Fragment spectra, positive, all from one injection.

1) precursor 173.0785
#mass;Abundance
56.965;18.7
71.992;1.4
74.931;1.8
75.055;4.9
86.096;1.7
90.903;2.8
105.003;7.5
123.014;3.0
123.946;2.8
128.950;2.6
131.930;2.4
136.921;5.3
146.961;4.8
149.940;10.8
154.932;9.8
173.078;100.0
Best ion formula, uncertain: C6H14NaO4+. This ion alone may not settle the call. Observed at 0.4 min.

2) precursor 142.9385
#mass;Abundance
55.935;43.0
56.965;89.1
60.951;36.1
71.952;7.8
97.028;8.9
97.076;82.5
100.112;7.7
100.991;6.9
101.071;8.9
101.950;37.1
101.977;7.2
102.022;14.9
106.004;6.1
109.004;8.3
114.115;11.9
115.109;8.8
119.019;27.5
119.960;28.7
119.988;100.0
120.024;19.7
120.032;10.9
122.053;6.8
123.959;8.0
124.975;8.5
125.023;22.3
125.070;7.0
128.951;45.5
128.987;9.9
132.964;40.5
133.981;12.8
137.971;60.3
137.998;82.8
Not annotated. Observed at 0.4 min.

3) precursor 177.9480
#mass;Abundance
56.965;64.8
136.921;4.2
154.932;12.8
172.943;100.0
Likely inorganic or metal-containing ion. Estimated probability 0.80. Observed at 0.4 min.

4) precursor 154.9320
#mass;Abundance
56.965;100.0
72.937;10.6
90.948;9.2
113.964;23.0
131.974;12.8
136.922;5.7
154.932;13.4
Likely inorganic or metal-containing ion. Estimated probability 0.80. Observed at 0.4 min.

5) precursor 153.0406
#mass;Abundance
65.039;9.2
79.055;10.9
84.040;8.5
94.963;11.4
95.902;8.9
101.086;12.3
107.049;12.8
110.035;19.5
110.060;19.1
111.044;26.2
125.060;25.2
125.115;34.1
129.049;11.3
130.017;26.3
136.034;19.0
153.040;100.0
Composition C5H5N4O2+; not identified further. A better scan would help confirm this. Observed at 0.5 min.

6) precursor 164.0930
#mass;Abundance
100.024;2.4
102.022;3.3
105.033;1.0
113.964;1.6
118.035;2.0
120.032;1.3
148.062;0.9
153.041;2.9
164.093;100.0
Best ion formula, uncertain: C7H10N5+. A better scan would help confirm this. Observed at 0.5 min.

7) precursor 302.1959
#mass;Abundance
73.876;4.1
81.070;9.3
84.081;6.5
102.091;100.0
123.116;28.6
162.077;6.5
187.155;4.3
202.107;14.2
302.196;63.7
Tentatively CC1(C)CC(OC(=O)CCC(=O)O)CC(C)(C)N1CCO (C15H27NO5, [M+H]+). Estimated probability 0.53. Observed at 0.6 min.
Annotated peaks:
  81.070 C6H9+
  84.081 C5H10N+
  102.091 C5H12NO+
  123.116 C9H15+ loss of C6H13NO5
  162.077 C6H12NO4+ loss of C9H16O
  202.107 C9H16NO4+ loss of C6H12O
  302.196 C15H28NO5+ (precursor)
Possible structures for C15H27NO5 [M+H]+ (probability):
  53% CC1(C)CC(OC(=O)CCC(=O)O)CC(C)(C)N1CCO
  7% CC1(C)CC(O)CC(C)(C)N1CCOC(=O)CCC(=O)O
  3% CCON1C(C)(C)CC(OC(=O)CCC(=O)O)CC1(C)C
  37% something else

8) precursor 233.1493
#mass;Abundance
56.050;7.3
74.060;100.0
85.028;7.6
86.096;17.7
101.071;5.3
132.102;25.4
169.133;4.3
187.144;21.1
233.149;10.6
Ion C10H21N2O4+, likely [M+H]+ of C10H20N2O4; structure open. Estimated probability 0.98. Observed at 0.6 min.
Annotated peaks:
  56.050 C3H6N+ loss of C7H15NO4
  74.060 C3H8NO+ loss of C7H13NO3
  85.028 C4H5O2+ loss of C6H16N2O2
  86.096 C5H12N+ loss of C5H9NO4
  101.071 C4H9N2O+ loss of C6H12O3
  132.102 C6H14NO2+ loss of C4H7NO2
  169.133 C9H17N2O+ loss of CH2O2 + H2O
  187.144 C9H19N2O2+ loss of CH2O2
  233.149 C10H21N2O4+ (precursor)
Possible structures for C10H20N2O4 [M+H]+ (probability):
  30% Threonylleucine, CC(C)CC(NC(=O)C(N)C(C)O)C(=O)O
  10% Thr-Ile, CCC(C)C(NC(=O)C(N)C(C)O)C(=O)O
  60% something else

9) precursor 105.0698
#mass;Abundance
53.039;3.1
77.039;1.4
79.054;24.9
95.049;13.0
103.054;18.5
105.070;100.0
Composition C8H9+; not identified further. Observed at 0.7 min.

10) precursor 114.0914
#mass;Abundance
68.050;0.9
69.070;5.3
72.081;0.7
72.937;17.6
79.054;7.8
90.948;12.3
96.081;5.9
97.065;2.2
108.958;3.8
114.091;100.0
Ion C6H12NO+, likely [M+H]+ of C6H11NO; structure open. Observed at 0.9 min.

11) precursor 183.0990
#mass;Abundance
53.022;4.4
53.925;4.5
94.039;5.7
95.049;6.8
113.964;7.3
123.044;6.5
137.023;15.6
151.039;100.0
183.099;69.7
Likely inorganic or metal-containing ion. A better scan would help confirm this. Estimated probability 0.55. Observed at 1.0 min.

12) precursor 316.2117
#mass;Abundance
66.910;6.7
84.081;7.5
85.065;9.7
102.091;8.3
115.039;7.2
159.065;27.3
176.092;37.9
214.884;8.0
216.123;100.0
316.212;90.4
Tentatively COC(=O)CCC(=O)OCCN1C(C)(C)CC(O)CC1(C)C (C16H29NO5, [M+H]+). Estimated probability 0.65. Observed at 1.2 min.
Annotated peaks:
  84.081 C5H10N+
  85.065 C5H9O+
  102.091 C5H12NO+
  115.039 C5H7O3+
  159.065 C7H11O4+ loss of C9H19NO
  176.092 C7H14NO4+ loss of C9H16O
  216.123 C10H18NO4+ loss of C6H12O
  316.212 C16H30NO5+ (precursor)
Possible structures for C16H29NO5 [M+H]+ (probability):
  65% COC(=O)CCC(=O)OCCN1C(C)(C)CC(O)CC1(C)C
  6% C=C(CC(=O)OC)OOCCN1C(C)(C)CC(O)CC1(C)C
  3% COC(=O)CCC(=O)OCCN1C(C)(C)CCC(O)C1(C)C
  26% something else

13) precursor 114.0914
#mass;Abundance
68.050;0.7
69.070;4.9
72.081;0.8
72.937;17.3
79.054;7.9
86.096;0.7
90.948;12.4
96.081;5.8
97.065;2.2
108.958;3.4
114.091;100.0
Ion C6H12NO+, likely [M+H]+ of C6H11NO; structure open. Observed at 1.3 min.

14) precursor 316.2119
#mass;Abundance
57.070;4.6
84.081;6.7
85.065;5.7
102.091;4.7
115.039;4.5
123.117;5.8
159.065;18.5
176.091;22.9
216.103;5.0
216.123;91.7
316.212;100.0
Tentatively COC(=O)CCC(=O)OCCN1C(C)(C)CC(O)CC1(C)C (C16H29NO5, [M+H]+). Estimated probability 0.65. Observed at 1.5 min.
Annotated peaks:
  57.070 C4H9+
  84.081 C5H10N+
  85.065 C5H9O+
  102.091 C5H12NO+
  115.039 C5H7O3+
  123.117 C9H15+ loss of C7H15NO5
  159.065 C7H11O4+ loss of C9H19NO
  176.091 C7H14NO4+ loss of C9H16O
  216.123 C10H18NO4+ loss of C6H12O
  316.212 C16H30NO5+ (precursor)
Possible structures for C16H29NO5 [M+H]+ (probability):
  65% COC(=O)CCC(=O)OCCN1C(C)(C)CC(O)CC1(C)C
  6% C=C(CC(=O)OC)OOCCN1C(C)(C)CC(O)CC1(C)C
  3% COC(=O)CCC(=O)OCCN1C(C)(C)CCC(O)C1(C)C
  26% something else

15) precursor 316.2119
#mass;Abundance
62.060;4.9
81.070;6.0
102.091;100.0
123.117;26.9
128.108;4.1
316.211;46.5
Ion C16H30NO5+, likely [M+H]+ of C16H29NO5; structure open. Class: Fatty Acyls. Estimated probability 0.90. Observed at 2.0 min.
Annotated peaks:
  62.060 C2H8NO+
  81.070 C6H9+
  102.091 C5H12NO+
  123.117 C9H15+ loss of C7H15NO5
  128.108 C7H14NO+ loss of C9H16O4
  316.211 C16H30NO5+ (precursor)
Possible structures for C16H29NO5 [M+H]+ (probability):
  11% COC(=O)CCC(=O)OCCN1C(C)(C)CC(O)CC1(C)C
  3% CC1(C)CC(OC(=O)CCCC(=O)O)CC(C)(C)N1CCO (in silico)
  3% COC(=O)CCC(=O)OC1CC(C)(C)N(CCO)C(C)(C)C1 (in silico)
  83% something else

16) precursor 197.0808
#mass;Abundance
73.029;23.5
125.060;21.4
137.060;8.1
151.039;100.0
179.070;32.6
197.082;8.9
Tentatively beta-Hydroxypropiovanillone, COc1cc(C(=O)CCO)ccc1O (C10H12O4, [M+H]+). Estimated probability 0.57. Observed at 2.1 min.
Annotated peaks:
  73.029 C3H5O2+ loss of C7H8O2
  125.060 C7H9O2+ loss of C3H4O2
  137.060 C8H9O2+ loss of C2H4O2
  151.039 C8H7O3+ loss of C2H6O
  179.070 C10H11O3+ loss of H2O
  197.082 C10H13O4+ (precursor)
Possible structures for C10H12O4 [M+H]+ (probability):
  57% beta-Hydroxypropiovanillone, COc1cc(C(=O)CCO)ccc1O
  3% 3-hydroxy-1-(3-hydroxy-4-methoxyphenyl)propan-1-one, COc1ccc(C(=O)CCO)cc1O
  40% something else

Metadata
Source given for the study: environmental samples
MS platform: Q Exactive
Preparation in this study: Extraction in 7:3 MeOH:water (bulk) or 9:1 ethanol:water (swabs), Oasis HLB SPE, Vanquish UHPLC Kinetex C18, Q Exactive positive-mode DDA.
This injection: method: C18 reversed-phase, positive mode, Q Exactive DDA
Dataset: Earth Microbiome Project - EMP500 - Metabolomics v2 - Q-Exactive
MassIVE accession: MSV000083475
